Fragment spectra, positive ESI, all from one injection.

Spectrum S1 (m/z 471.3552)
m=471.3546;h=100 (C24H47N4O5+ (precursor))
m=454.3279;h=4 (C24H44N3O5+ (loss of NH3))
m=453.3438;h=8 (C24H45N4O4+ (loss of H2O))
m=435.3329;h=1 (C24H43N4O3+ (loss of 2 H2O))
m=358.2704;h=16 (C18H36N3O4+ (loss of C6H11NO))
m=341.2439;h=7 (C18H33N2O4+ (loss of C6H14N2O))
m=340.2599;h=6 (C18H34N3O3+ (loss of C6H13NO2))
m=322.2492;h=5 (C18H32N3O2+ (loss of C6H15NO3))
m=245.1862;h=10 (C12H25N2O3+)
m=228.1597;h=19 (C12H22NO3+)
m=227.1756;h=11 (C12H23N2O2+)
m=226.1917;h=2 (C12H24N3O+)
m=210.1490;h=2 (C12H20NO2+)
m=209.1651;h=10 (C12H21N2O+)
m=132.1019;h=2 (C6H14NO2+)
m=114.0915;h=23 (C6H12NO+)
m=113.1075;h=2 (C6H13N2+)
m=96.0808;h=6 (C6H10N+)
Assignment: [M+H]+ of C24H46N4O5; a weak lead is NCCCCCC(=O)NCCCCCC(=O)NCCCCCC(=O)NCCCCCC(=O)O or something close to it. Class: Fatty Acyls. Confidence 0.53. tR 0.7 min.
Structure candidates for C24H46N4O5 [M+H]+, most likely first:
- NCCCCCC(=O)NCCCCCC(=O)NCCCCCC(=O)NCCCCCC(=O)O, p=0.45
- not listed, p=0.55

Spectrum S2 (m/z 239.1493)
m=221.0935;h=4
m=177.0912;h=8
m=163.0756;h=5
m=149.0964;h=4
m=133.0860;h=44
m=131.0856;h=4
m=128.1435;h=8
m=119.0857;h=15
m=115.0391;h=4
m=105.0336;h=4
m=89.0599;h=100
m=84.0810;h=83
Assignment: Low-mass fragments fit 133.0860 C6H13O3+, 128.1435 C8H18N+, 89.0599 C4H9O2+, 84.0810 C5H10N+. Possible markers: 133.0860 (polyethylene glycol unit), 89.0599 (polyethylene glycol unit), 84.0810 (lysine or pipecolate immonium). tR 0.7 min.

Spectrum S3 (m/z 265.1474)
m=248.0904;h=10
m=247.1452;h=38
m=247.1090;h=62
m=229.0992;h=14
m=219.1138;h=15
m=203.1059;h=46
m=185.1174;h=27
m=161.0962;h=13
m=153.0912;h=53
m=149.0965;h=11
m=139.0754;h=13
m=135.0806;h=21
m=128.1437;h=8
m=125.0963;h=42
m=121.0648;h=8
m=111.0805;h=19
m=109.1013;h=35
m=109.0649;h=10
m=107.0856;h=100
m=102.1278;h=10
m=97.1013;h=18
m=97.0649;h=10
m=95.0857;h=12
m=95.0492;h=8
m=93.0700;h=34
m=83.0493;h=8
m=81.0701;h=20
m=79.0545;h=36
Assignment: Low-mass fragments fit 109.1013 C8H13+, 107.0856 C8H11+, 97.1013 C7H13+, 95.0857 C7H11+, 93.0700 C7H9+, 81.0701 C6H9+, 79.0545 C6H7+. tR 0.7 min.

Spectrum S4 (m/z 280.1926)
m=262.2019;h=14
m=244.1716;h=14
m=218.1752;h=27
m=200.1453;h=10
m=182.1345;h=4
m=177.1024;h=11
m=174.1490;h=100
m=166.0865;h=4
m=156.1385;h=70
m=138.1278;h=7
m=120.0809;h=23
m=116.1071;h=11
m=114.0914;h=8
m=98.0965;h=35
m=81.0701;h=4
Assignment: Mass differences fit 2 H2O to 244.1716. Low-mass fragments fit 174.1490 C9H20NO2+, 156.1385 C9H18NO+, 138.1278 C9H16N+, 120.0809 C8H10N+, 116.1071 C6H14NO+, 114.0914 C6H12NO+, 98.0965 C6H12N+. Possible markers: 120.0809 (phenylalanine immonium). tR 0.7 min.

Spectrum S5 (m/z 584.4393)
m=584.4390;h=100 (C30H58N5O6+ (precursor))
m=567.4108;h=2 (C30H55N4O6+ (loss of NH3))
m=566.4282;h=6 (C30H56N5O5+ (loss of H2O))
m=471.3549;h=11 (C24H47N4O5+ (piece *NCCCCCC(=O)NCCCCCC(=O)NCCCCCC(=O)NCCCCCC(=O)O))
m=454.3308;h=2
m=453.3443;h=5 (C24H45N4O4+ (piece *C(=O)CCCCCNC(=O)CCCCCNC(=O)CCCCCNC(=O)CCCCCN))
m=435.3326;h=2 (C24H43N4O3+ (loss of C6H15NO3))
m=358.2706;h=8 (C18H36N3O4+ (piece *NCCCCCC(=O)NCCCCCC(=O)NCCCCCC(=O)O))
m=341.2439;h=5 (C18H33N2O4+ (piece *CCCCCC(=O)NCCCCCC(=O)NCCCCCC(=O)O))
m=340.2603;h=6 (C18H34N3O3+ (piece *C(=O)CCCCCNC(=O)CCCCCNC(=O)CCCCCN))
m=322.2496;h=7 (C18H32N3O2+)
m=245.1864;h=5 (C12H25N2O3+ (piece *NCCCCCC(=O)NCCCCCC(=O)O))
m=228.1598;h=14 (C12H22NO3+ (piece *CCCCCC(=O)NCCCCCC(=O)O))
m=227.1757;h=9 (C12H23N2O2+ (piece *C(=O)CCCCCNC(=O)CCCCCN))
m=226.1921;h=3 (C12H24N3O+)
m=209.1650;h=12 (C12H21N2O+)
m=132.1021;h=2 (C6H14NO2+ (piece *NCCCCCC(=O)O))
m=114.0915;h=23 (C6H12NO+ (piece *C(=O)CCCCCN))
m=113.1076;h=2 (C6H13N2+)
m=96.0809;h=7 (C6H10N+)
Assignment: [M+H]+ of C30H57N5O6, probably NCCCCCC(=O)NCCCCCC(=O)NCCCCCC(=O)NCCCCCC(=O)NCCCCCC(=O)O. Class: Fatty Acyls. Confidence 0.80. tR 0.7 min.
Structure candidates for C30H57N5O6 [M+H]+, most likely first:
- NCCCCCC(=O)NCCCCCC(=O)NCCCCCC(=O)NCCCCCC(=O)NCCCCCC(=O)O, p=0.80
- not listed, p=0.20

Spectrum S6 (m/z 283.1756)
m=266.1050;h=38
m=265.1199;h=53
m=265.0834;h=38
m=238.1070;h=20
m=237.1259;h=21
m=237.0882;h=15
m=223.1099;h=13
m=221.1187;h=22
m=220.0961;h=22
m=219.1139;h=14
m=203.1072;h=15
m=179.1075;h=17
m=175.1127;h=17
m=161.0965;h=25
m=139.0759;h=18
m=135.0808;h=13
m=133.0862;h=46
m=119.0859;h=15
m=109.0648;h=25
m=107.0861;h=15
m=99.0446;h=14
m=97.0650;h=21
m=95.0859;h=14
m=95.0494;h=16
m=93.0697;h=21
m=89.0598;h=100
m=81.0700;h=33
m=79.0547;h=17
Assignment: Low-mass fragments fit 133.0862 C6H13O3+, 89.0598 C4H9O2+, 81.0700 C6H9+, 79.0547 C6H7+. Possible markers: 133.0862 (polyethylene glycol unit), 89.0598 (polyethylene glycol unit). tR 0.7 min.

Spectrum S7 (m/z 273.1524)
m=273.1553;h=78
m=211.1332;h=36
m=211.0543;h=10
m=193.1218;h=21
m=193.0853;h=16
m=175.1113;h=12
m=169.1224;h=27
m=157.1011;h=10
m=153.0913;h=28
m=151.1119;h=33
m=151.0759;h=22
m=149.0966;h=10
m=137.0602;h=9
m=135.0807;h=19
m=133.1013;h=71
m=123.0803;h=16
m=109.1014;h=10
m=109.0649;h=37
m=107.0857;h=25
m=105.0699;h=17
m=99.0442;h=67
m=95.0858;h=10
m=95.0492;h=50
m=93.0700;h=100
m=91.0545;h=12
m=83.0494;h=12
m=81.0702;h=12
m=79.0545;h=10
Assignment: Candidate ion formulas, none certain: C14H25O3S+ (score 0.64, explains 92%). Under C14H25O3S+: assigned ions: 211.1332 C12H19O3+, 193.1218 C12H17O2+, 175.1113 C12H15O+, 169.1224 C10H17O2+, 157.1011 C12H13+, 153.0913 C9H13O2+, 151.1119 C10H15O+, 151.0759 C9H11O2+, 149.0966 C10H13O+, 137.0602 C8H9O2+, 135.0807 C9H11O+, 133.1013 C10H13+, 123.0803 C8H11O+, 109.1014 C8H13+, 109.0649 C7H9O+, 107.0857 C8H11+, 105.0699 C8H9+, 99.0442 C5H7O2+, 95.0858 C7H11+, 95.0492 C6H7O+, 93.0700 C7H9+, 91.0545 C7H7+, 83.0494 C5H7O+, 81.0702 C6H9+, 79.0545 C6H7+. tR 0.7 min.

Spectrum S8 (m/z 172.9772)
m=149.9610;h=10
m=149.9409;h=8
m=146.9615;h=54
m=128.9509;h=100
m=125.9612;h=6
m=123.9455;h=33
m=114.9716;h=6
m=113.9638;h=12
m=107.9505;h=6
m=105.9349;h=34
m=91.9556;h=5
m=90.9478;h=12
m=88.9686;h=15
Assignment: Reads as inorganic or metal-containing ion. Confidence 0.80. tR 0.8 min.

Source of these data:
Source given for the study: environmental samples
MS platform: Q Exactive
Study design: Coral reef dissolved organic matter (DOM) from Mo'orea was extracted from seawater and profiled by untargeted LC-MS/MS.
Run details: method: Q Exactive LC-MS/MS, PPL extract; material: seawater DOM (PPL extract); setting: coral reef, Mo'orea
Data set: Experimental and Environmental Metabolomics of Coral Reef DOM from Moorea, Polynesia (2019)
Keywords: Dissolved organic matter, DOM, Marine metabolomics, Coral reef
